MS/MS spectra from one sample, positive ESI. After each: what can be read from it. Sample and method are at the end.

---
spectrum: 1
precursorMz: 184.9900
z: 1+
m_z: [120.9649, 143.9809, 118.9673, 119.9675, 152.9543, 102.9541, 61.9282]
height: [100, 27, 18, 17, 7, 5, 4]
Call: Reads as inorganic or metal-containing ion. (p = 0.80). RT = 687 s

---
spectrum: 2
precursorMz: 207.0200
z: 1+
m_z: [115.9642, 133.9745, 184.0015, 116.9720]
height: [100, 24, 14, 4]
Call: Reads as inorganic or metal-containing ion. This scan alone may not settle the call. (p = 0.78). RT = 667 s

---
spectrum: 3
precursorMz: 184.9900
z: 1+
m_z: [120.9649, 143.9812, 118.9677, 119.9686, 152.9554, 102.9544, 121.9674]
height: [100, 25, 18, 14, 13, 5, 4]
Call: Reads as inorganic or metal-containing ion. (p = 0.80). RT = 666 s

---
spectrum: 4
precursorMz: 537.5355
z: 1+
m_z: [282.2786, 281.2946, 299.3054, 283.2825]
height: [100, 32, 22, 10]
assignment: ["C18H36NO+", "C18H37N2+", "C18H39N2O+", null]
Call: [M+H]+ of C34H68N2O2; a weak lead is N-[2-(hexadecanoylamino)ethyl]hexadecanamide, CCCCCCCCCCCCCCCC(=O)NCCNC(=O)CCCCCCCCCCCCCCC or something close to it. (p = 0.68). RT = 683 s.
Structure candidates for C34H68N2O2 [M+H]+, most likely first: 68% N-[2-(hexadecanoylamino)ethyl]hexadecanamide, CCCCCCCCCCCCCCCC(=O)NCCNC(=O)CCCCCCCCCCCCCCC; 32% other

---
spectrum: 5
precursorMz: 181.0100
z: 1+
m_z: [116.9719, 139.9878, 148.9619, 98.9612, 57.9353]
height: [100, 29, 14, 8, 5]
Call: Reads as inorganic or metal-containing ion. (p = 0.80). RT = 699 s

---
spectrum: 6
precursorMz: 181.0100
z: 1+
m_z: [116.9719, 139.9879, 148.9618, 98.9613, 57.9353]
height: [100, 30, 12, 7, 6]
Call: Reads as inorganic or metal-containing ion. (p = 0.80). RT = 678 s

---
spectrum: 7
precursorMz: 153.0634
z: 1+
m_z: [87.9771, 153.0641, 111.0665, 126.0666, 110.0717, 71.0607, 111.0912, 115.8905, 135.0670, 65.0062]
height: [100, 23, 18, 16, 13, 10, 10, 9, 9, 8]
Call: No annotation. RT = 702 s

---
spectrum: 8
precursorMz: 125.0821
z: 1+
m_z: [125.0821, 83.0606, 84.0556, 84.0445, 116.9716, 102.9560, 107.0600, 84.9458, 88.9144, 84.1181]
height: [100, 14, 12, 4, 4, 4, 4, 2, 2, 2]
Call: No annotation. RT = 660 s

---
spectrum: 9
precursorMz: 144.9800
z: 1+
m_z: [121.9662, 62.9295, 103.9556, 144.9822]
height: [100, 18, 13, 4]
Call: Reads as inorganic or metal-containing ion. This scan alone may not settle the call. (p = 0.78). RT = 685 s

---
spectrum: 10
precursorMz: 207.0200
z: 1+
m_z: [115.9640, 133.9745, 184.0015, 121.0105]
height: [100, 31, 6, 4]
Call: Reads as inorganic or metal-containing ion. This scan alone may not settle the call. (p = 0.78). RT = 698 s

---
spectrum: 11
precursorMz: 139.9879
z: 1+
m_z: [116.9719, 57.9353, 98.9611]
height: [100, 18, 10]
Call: Reads as inorganic or metal-containing ion. (p = 0.80). RT = 680 s

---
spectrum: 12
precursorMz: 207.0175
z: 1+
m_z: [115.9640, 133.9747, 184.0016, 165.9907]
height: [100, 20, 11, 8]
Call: Reads as inorganic or metal-containing ion. (p = 0.80). RT = 657 s

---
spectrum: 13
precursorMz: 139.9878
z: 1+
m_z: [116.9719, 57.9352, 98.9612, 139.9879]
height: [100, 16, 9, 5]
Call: Reads as inorganic or metal-containing ion. (p = 0.80). RT = 649 s

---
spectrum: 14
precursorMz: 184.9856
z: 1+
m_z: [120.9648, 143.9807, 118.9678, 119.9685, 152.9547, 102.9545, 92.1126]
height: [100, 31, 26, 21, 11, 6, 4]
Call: Reads as inorganic or metal-containing ion. (p = 0.80). RT = 676 s

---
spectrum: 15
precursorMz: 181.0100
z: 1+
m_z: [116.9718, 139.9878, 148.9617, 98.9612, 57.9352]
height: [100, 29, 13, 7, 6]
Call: Reads as inorganic or metal-containing ion. (p = 0.80). RT = 658 s

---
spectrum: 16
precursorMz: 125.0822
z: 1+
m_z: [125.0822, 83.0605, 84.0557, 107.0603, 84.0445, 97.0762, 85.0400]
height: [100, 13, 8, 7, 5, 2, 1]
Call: Unassigned. RT = 702 s

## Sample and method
MS platform: Q Exactive
Run type: blank
Method: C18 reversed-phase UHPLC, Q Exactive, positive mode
Dataset: SEED - Rat Cecum
Accession: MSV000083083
